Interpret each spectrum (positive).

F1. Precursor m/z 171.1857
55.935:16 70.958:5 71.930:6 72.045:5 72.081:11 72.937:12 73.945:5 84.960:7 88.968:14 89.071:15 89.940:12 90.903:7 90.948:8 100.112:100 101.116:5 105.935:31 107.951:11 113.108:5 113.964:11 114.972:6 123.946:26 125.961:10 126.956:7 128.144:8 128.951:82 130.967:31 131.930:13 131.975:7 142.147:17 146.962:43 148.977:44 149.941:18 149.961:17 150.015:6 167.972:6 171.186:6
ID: C10H23N2+; most likely C10H22N2 as [M+H]+. No structure assigned. Much of the strong signal is not assigned to this ion. It comes off at 0.3 min.

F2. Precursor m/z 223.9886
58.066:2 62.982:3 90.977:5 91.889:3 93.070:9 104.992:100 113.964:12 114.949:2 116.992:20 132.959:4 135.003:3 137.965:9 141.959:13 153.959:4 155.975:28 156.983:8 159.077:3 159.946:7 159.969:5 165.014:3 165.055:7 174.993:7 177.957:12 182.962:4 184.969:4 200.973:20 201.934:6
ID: Reads as inorganic or metal-containing ion. Estimated probability 0.65. It comes off at 0.2 min.

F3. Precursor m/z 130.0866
69.070:2 71.930:9 72.081:3 72.937:16 74.024:3 74.097:3 77.999:3 78.997:5 84.044:100[C4H6NO+ loss of C2H6O] 84.081:41[C5H10N+ loss of CH2O2] 85.048:5 85.065:2 86.096:20[C5H12N+ loss of CO2] 87.004:29 88.004:22 88.076:4 88.953:6 89.940:10 90.055:2 90.903:3 90.948:6 95.049:2 96.009:3 97.007:16 97.010:6 102.022:3 107.001:2 107.951:19 113.964:33 114.092:3 115.964:7 120.024:7 122.019:3 125.961:10 130.087:18[precursor]
ID: C6H12NO2+; most likely C6H11NO2 as [M+H]+. No structure assigned. Estimated probability 0.71. It comes off at 0.2 min.
Possible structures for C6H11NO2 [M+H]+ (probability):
- Pipecolic acid, O=C(O)C1CCCCN1: 0.06
- 2-imino-3-methylpentanoic acid, CCC(C)C(=N)C(=O)O: 0.05
- 2-iminohexanoic acid, CCCCC(=N)C(=O)O: 0.05
- other: 0.84

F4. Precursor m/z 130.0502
56.050:2 71.930:4 72.937:9 74.024:2 78.997:4 84.045:100[C4H6NO+ loss of CH2O2] 84.081:7 85.048:4 86.097:15 87.004:12 88.953:4 89.940:4 90.948:5 96.009:2 97.008:16 102.022:2 107.951:7 113.964:17 120.024:4 125.961:5 130.050:20[precursor]
ID: C5H8NO3+; most likely C5H7NO3 as [M+H]+. No structure assigned. Estimated probability 0.79. It comes off at 0.3 min.
Possible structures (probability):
- Pyroglutamic acid, O=C1CCC(C(=O)O)N1 as [M+H]+: 0.25
- 4-hydroxy-2,3-dihydro-1H-pyrrole-2-carboxylic acid, O=C(O)C1CC(O)=CN1 as [M+H]+: 0.07
- glutamic acid, NC(CCC(=O)O)C(=O)O as [M+H-H2O]+: 0.07
- other: 0.61

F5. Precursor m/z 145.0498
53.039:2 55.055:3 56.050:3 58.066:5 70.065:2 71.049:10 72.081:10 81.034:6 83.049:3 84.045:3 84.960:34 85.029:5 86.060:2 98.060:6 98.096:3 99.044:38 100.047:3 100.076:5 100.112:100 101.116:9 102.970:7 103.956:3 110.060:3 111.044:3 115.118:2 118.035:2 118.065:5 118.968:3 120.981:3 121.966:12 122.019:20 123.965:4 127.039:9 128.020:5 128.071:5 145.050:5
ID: The ion is C6H9O4+. Much of the strong signal is not assigned to this ion. It comes off at 0.1 min.

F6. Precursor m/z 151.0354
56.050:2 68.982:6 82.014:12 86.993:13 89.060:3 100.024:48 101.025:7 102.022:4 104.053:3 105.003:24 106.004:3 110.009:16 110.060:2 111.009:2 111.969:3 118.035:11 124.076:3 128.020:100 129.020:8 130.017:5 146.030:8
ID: Probably not a sample metabolite as such: magnesium adduct ion, MgC5H7N2O2+. Estimated probability 0.79. It comes off at 0.3 min.

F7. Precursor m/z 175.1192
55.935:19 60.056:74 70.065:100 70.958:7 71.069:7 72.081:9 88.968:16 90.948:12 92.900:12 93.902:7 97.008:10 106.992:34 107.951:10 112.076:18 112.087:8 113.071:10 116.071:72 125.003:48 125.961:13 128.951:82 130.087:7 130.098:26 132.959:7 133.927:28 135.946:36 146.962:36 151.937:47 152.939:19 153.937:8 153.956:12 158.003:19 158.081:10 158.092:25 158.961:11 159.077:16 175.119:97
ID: [M+H]+ of C6H14N4O2; a weak lead is Arginine, NC(N)=NCCCC(N)C(=O)O or something close to it. Much of the strong signal is not assigned to this ion. It comes off at 0.2 min.

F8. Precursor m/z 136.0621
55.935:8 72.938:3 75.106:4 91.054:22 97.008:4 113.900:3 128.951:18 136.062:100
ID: Ion formula probably C5H6N5+. It comes off at 0.3 min.

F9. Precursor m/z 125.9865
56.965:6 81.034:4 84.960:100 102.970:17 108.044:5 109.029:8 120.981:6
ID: Probably not a sample metabolite as such: calcium adduct ion, CaC3H4NO2+. Estimated probability 0.65. It comes off at 0.3 min.

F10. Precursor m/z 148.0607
56.050:6[C3H6N+ loss of C2H4O4] 71.930:3 74.024:3 78.997:2 84.044:100[C4H6NO+ loss of CH2O2 + H2O] 84.081:15 85.029:3 85.048:6 87.044:3 88.953:5 89.940:8 90.948:2 97.008:12 102.055:32[C4H8NO2+ loss of CH2O2] 102.091:3 104.053:3 107.951:12 120.024:6 121.029:3 121.967:3 125.962:8 130.008:8 130.050:26[C5H8NO3+ loss of H2O] 130.087:6 130.967:22 131.054:2 131.847:2 138.035:3 148.061:7[precursor]
ID: [M+H]+ of C5H9NO4, probably glutamic acid, NC(CCC(=O)O)C(=O)O. Class: Carboxylic acids and derivatives. A better scan would help confirm this. Estimated probability 0.88. It comes off at 0.3 min.
Possible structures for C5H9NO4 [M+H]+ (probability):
- glutamic acid, NC(CCC(=O)O)C(=O)O: 0.88
- other: 0.12

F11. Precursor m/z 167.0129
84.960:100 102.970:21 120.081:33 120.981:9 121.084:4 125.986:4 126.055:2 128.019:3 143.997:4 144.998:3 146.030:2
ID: Probably not a sample metabolite as such: calcium adduct ion, CaC5H7N2O2+. Estimated probability 0.86. It comes off at 0.3 min.

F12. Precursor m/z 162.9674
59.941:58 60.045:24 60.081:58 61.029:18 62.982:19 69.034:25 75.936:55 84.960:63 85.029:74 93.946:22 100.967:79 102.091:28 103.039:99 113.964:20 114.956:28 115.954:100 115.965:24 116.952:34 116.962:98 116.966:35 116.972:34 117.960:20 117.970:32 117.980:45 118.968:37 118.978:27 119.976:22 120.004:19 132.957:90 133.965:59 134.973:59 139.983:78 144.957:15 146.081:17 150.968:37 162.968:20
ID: Reads as inorganic or metal-containing ion. Estimated probability 0.80. It comes off at 0.2 min.

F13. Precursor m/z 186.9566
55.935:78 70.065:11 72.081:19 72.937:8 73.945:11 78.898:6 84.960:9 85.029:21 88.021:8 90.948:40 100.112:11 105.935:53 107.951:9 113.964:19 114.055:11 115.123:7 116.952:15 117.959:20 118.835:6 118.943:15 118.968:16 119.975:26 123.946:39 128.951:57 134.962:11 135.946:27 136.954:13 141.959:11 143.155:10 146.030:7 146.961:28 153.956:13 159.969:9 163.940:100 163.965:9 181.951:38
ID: Reads as inorganic or metal-containing ion. Estimated probability 0.80. It comes off at 0.1 min.

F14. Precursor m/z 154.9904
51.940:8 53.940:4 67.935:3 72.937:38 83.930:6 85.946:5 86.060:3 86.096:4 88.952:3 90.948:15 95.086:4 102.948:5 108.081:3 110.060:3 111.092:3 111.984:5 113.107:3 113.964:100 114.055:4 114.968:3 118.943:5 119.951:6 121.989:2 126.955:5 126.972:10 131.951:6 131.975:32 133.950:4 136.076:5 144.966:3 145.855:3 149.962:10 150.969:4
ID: Reads as inorganic or metal-containing ion. Estimated probability 0.80. It comes off at 0.2 min.

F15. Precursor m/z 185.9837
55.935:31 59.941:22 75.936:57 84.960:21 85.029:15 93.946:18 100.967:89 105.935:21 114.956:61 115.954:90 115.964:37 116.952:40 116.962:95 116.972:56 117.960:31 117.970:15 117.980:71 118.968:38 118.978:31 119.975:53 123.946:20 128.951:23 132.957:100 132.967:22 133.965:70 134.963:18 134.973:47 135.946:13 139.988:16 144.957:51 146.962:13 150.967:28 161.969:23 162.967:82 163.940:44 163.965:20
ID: Reads as inorganic or metal-containing ion. Estimated probability 0.80. It comes off at 0.2 min.

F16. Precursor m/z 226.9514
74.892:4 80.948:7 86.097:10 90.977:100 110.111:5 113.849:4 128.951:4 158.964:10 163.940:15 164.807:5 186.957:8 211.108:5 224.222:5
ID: Reads as inorganic or metal-containing ion. Estimated probability 0.80. It comes off at 0.1 min.

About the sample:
Acquired on: Q Exactive
Sample metadata: run type: blank
Data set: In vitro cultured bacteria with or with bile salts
